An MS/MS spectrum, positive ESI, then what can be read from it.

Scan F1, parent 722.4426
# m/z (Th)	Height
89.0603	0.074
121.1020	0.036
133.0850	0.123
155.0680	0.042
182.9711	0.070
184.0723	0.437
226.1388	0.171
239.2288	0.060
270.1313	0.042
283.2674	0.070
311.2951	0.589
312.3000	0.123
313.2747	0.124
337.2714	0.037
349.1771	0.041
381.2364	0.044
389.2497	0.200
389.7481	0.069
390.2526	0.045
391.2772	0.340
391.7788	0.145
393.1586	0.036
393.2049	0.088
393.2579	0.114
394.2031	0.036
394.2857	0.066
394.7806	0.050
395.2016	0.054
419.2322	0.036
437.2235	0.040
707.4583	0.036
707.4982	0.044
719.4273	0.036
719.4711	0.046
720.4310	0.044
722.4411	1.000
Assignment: By mass alone: 121.1020 C9H13+, 89.0603 C4H9O2+. No formula scored well. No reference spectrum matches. Elutes at 8.5 min.

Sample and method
Source given for the study: food metagenome
MS platform: maXis
Sample: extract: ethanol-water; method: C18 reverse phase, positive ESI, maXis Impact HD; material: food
Data set: GFOP - Food - Plate1-26;28
MassIVE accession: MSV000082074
